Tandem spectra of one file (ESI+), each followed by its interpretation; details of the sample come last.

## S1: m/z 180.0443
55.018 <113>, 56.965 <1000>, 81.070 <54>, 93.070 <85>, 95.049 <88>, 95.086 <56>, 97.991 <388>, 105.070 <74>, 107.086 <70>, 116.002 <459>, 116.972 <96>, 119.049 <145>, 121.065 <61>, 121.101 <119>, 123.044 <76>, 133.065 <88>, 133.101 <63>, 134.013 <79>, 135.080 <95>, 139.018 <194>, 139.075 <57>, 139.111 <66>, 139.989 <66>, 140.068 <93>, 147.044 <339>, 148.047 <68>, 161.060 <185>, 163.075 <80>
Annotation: Small ions: 105.070 C8H9+, 55.018 C3H3O+. No formula scored well. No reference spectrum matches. Observed at 322 s.

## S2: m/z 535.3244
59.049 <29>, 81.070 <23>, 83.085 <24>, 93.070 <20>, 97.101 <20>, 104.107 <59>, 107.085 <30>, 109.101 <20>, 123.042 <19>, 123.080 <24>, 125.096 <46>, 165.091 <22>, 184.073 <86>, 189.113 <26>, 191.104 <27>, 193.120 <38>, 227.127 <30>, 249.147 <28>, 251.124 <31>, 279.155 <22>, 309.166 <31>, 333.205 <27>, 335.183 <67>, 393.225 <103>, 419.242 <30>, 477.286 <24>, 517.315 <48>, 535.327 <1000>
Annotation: Precursor loses H2O to 517.315. Small ions: 125.096 C8H13O+, 109.101 C8H13+, 107.085 C8H11+, 104.107 C5H14NO+, 97.101 C7H13+, 93.070 C7H9+, 83.085 C6H11+, 81.070 C6H9+, 59.049 C3H7O+. Commonly read as 104.107 (choline), though other structures fit. No formula scored well. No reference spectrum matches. Observed at 324 s.

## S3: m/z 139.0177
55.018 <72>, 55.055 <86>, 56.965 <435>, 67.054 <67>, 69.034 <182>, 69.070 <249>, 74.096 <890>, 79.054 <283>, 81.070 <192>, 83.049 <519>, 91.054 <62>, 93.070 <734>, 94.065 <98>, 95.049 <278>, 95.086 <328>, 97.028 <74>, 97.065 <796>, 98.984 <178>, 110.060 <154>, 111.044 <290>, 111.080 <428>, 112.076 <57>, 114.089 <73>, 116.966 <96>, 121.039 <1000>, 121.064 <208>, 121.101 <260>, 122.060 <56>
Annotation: Small ions: 55.055 C4H7+. No formula scored well. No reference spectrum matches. Observed at 325 s.

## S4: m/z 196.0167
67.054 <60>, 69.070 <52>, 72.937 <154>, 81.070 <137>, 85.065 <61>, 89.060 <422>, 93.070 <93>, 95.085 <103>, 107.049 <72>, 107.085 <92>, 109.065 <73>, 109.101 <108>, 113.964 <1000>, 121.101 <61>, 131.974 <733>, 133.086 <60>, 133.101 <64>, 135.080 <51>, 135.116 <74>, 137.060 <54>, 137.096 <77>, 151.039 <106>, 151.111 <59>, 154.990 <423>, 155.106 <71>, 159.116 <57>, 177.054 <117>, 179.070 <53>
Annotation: Reads as iron adduct ion (FeC6H10N3O+). Observed at 330 s.

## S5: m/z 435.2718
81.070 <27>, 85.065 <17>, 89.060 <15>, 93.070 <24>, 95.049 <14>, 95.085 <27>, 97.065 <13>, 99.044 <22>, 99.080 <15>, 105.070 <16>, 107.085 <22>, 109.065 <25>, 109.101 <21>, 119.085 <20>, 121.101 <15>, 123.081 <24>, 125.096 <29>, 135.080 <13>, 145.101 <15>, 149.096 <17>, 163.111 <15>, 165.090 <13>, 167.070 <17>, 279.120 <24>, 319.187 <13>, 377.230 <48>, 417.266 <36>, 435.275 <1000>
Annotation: Best ion formula, uncertain: C25H39O6+. A better scan would help confirm this. Observed at 331 s.
Annotated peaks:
- 435.275: C25H39O6+ precursor
- 167.070: C9H11O3+
- 165.090: C10H13O2+
- 163.111: C11H15O+
- 149.096: C10H13O+
- 145.101: C11H13+
- 135.080: C9H11O+
- 125.096: C8H13O+
- 123.081: C8H11O+
- 121.101: C9H13+
- 119.085: C9H11+
- 109.101: C8H13+
- 109.065: C7H9O+
- 107.085: C8H11+
- 105.070: C8H9+
- 99.080: C6H11O+
- 99.044: C5H7O2+
- 97.065: C6H9O+
- 95.085: C7H11+
- 95.049: C6H7O+
- 93.070: C7H9+
- 85.065: C5H9O+
- 81.070: C6H9+

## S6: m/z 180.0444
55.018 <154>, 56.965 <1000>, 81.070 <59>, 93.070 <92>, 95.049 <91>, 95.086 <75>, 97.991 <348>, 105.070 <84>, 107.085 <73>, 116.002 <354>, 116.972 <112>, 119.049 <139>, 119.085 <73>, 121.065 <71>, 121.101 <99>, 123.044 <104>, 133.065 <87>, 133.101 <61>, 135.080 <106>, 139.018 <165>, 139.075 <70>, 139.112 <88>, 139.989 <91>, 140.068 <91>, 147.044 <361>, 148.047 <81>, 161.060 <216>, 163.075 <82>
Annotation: Small ions: 105.070 C8H9+, 55.018 C3H3O+. No formula scored well. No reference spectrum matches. Observed at 332 s.

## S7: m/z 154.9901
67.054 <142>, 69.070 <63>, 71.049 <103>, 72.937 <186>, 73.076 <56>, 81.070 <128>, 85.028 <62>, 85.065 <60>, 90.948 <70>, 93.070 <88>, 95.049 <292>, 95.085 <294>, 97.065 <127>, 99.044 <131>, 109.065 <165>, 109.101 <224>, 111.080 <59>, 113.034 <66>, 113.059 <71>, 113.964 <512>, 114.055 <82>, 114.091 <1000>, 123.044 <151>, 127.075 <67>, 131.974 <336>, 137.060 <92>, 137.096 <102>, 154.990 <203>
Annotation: Reads as iron adduct ion (FeC4H7N2O+). A better scan would help confirm this. Observed at 333 s.

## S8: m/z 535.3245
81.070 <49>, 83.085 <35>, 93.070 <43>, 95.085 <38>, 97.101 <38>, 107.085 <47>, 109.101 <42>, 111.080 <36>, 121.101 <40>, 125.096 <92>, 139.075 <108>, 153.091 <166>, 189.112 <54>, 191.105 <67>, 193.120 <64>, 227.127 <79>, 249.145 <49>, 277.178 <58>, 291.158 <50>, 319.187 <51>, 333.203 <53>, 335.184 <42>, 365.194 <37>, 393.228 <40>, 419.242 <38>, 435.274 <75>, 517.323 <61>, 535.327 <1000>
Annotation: Best ion formula, uncertain: C28H48NaO8+. A better scan would help confirm this. Observed at 335 s.
Annotated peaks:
- 535.327: C28H48NaO8+ precursor
- 435.274: C25H39O6+
- 393.228: C22H33O6+
- 365.194: C18H30NaO6+
- 335.184: C17H28NaO5+
- 333.203: C18H30NaO4+
- 319.187: C17H28NaO4+
- 277.178: C15H26NaO3+
- 249.145: C13H22NaO3+
- 227.127: C12H19O4+
- 193.120: C10H18NaO2+
- 191.105: C10H16NaO2+
- 189.112: C9H17O4+
- 153.091: C9H13O2+
- 139.075: C8H11O2+
- 125.096: C8H13O+
- 121.101: C9H13+
- 111.080: C7H11O+
- 109.101: C8H13+
- 107.085: C8H11+
- 97.101: C7H13+
- 95.085: C7H11+
- 93.070: C7H9+
- 83.085: C6H11+
- 81.070: C6H9+

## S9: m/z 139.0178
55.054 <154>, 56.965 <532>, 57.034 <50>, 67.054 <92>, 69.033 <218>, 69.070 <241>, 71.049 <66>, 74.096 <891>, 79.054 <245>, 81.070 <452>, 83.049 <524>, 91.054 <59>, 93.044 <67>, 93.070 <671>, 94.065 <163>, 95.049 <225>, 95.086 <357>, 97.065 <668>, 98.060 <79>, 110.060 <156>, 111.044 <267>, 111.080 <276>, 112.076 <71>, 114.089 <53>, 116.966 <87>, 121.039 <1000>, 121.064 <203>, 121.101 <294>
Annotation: Small ions: 93.044 C5H5N2+, 57.034 C3H5O+, 55.054 C4H7+. No formula scored well. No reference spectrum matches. Observed at 337 s.

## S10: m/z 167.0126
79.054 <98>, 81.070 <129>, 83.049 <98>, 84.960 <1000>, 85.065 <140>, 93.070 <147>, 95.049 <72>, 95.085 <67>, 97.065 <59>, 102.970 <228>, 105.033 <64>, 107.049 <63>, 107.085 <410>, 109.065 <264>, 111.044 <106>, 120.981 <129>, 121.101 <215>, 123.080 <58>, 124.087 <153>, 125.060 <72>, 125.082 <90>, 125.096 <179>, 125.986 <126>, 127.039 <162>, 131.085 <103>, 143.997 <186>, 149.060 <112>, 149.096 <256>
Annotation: Reads as calcium adduct ion (CaC5H7N2O2+). Observed at 339 s.

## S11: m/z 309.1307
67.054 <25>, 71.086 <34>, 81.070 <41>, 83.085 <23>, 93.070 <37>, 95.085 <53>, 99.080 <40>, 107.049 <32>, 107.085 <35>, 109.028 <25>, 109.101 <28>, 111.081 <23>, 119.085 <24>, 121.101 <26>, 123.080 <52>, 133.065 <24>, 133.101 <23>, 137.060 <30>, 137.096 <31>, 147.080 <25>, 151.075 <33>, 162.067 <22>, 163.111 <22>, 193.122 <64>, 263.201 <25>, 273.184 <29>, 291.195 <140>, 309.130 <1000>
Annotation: Best ion formula, uncertain: C14H22NaO6+. Observed at 339 s.
Annotated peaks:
- 309.130: C14H22NaO6+ precursor
- 193.122: C12H17O2+
- 163.111: C11H15O+
- 162.067: C10H10O2+•
- 151.075: C9H11O2+
- 147.080: C10H11O+
- 137.096: C9H13O+
- 137.060: C8H9O2+
- 133.101: C10H13+
- 133.065: C9H9O+
- 123.080: C8H11O+
- 121.101: C9H13+
- 119.085: C9H11+
- 111.081: C7H11O+
- 109.101: C8H13+
- 109.028: C6H5O2+
- 107.085: C8H11+
- 107.049: C7H7O+
- 99.080: C6H11O+
- 95.085: C7H11+
- 93.070: C7H9+
- 83.085: C6H11+
- 81.070: C6H9+
- 71.086: C5H11+
- 67.054: C5H7+

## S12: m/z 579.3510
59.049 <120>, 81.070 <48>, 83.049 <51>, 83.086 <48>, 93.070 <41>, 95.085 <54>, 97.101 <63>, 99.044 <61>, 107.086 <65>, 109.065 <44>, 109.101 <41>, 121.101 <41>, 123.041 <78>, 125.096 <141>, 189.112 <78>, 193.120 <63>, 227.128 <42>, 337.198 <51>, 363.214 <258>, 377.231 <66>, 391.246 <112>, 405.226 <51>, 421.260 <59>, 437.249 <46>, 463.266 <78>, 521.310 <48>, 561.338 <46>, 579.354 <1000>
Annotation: Small ions: 125.096 C8H13O+, 121.101 C9H13+, 109.101 C8H13+, 109.065 C7H9O+, 107.086 C8H11+, 99.044 C5H7O2+, 97.101 C7H13+, 95.085 C7H11+, 93.070 C7H9+, 83.086 C6H11+, 83.049 C5H7O+, 81.070 C6H9+, 59.049 C3H7O+. Tentative formulas, best first: C30H52NaO9+, score 0.31. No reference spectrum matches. Observed at 340 s.

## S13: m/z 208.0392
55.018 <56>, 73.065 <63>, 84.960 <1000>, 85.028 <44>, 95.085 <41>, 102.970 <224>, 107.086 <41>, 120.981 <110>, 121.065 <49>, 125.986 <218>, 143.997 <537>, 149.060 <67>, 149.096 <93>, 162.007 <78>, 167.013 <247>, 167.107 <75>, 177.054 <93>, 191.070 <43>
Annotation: Reads as calcium adduct ion (CaC7H10N3O2+). Observed at 341 s.

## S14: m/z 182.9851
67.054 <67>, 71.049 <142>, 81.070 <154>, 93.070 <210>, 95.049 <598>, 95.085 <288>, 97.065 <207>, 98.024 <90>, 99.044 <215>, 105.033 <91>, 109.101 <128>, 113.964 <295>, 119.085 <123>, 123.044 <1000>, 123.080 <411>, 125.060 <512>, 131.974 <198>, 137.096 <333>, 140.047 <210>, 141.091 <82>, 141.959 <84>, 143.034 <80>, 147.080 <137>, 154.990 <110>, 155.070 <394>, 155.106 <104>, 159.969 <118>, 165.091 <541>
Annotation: Reads as iron adduct ion (FeC5H7N2O2+). A better scan would help confirm this. Observed at 342 s.

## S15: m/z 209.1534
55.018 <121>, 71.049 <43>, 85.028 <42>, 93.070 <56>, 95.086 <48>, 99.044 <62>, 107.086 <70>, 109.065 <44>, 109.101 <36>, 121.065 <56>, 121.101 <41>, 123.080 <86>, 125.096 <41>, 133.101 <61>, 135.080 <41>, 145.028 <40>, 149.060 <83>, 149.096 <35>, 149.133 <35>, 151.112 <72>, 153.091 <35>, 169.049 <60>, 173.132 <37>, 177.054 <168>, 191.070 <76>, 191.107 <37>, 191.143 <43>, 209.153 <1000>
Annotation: The ion is C13H21O2+. Observed at 344 s.
Annotated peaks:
- 209.153: C13H21O2+ precursor
- 191.143: C13H19O+ (H2O lost)
- 173.132: C13H17+ (2 H2O lost)
- 153.091: C9H13O2+ (C4H8 lost)
- 151.112: C10H15O+ (C3H6O lost)
- 149.133: C11H17+ (C2H4O2 lost)
- 149.096: C10H13O+ (C3H8O lost)
- 135.080: C9H11O+ (C4H10O lost)
- 133.101: C10H13+ (C3H8O2 lost)
- 125.096: C8H13O+ (C5H8O lost)
- 123.080: C8H11O+ (C5H10O lost)
- 121.101: C9H13+ (C4H8O2 lost)
- 121.065: C8H9O+ (C5H12O lost)
- 109.101: C8H13+
- 109.065: C7H9O+
- 107.086: C8H11+
- 99.044: C5H7O2+
- 95.086: C7H11+
- 93.070: C7H9+
- 85.028: C4H5O2+
- 71.049: C4H7O+
- 55.018: C3H3O+

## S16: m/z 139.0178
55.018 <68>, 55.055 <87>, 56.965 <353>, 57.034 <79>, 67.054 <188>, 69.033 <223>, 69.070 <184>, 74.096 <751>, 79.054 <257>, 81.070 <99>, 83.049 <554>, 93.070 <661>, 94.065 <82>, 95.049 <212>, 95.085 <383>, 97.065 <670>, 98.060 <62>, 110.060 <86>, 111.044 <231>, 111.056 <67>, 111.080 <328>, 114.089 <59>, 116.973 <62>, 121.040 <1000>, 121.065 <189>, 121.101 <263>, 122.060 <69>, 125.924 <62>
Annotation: Small ions: 57.034 C3H5O+, 55.055 C4H7+. No formula scored well. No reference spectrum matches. Observed at 348 s.

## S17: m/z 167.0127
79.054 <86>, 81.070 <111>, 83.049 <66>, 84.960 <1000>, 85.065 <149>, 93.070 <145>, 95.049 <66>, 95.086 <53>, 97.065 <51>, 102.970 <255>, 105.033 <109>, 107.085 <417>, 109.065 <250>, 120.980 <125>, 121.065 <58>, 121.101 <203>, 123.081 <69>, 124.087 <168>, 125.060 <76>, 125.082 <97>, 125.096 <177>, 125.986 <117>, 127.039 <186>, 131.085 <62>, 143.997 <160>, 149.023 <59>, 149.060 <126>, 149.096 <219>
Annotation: Reads as calcium adduct ion (CaC5H7N2O2+). Observed at 350 s.

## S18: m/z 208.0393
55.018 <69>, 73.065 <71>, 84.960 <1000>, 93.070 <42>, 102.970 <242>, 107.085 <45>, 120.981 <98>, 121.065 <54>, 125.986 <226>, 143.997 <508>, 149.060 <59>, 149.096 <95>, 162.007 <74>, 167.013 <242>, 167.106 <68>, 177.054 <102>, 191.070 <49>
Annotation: Reads as calcium adduct ion (CaC7H10N3O2+). A better scan would help confirm this. Observed at 352 s.

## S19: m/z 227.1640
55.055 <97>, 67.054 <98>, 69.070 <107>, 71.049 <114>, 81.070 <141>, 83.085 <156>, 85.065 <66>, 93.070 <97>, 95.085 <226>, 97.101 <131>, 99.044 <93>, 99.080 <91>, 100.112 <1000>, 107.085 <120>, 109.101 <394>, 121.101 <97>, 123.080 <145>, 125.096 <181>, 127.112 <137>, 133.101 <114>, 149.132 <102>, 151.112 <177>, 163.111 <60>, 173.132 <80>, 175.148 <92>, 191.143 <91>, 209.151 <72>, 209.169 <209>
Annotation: Ion C13H23O3+, likely [M+H]+ of C13H22O3; structure open. Observed at 353 s.
Annotated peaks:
- 191.143: C13H19O+ (2 H2O lost)
- 173.132: C13H17+ (3 H2O lost)
- 163.111: C11H15O+ (C2H8O2 lost)
- 151.112: C10H15O+ (C3H8O2 lost)
- 149.132: C11H17+ (C2H6O3 lost)
- 133.101: C10H13+ (C3H10O3 lost)
- 127.112: C8H15O+
- 125.096: C8H13O+
- 123.080: C8H11O+
- 121.101: C9H13+
- 109.101: C8H13+
- 107.085: C8H11+
- 99.080: C6H11O+
- 99.044: C5H7O2+
- 97.101: C7H13+
- 95.085: C7H11+
- 93.070: C7H9+
- 85.065: C5H9O+
- 83.085: C6H11+
- 81.070: C6H9+
- 71.049: C4H7O+
- 69.070: C5H9+
- 67.054: C5H7+
- 55.055: C4H7+

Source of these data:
Source given for the study: built environment
MS platform: Q Exactive
Study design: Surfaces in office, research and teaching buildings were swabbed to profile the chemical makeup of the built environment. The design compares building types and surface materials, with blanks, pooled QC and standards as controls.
Setting: office building
Surface location: floor_by_exit
Material: vinyl surface swab
Extract: 50% ethanol
Method: C18 positive ESI Q Exactive Plus
Project: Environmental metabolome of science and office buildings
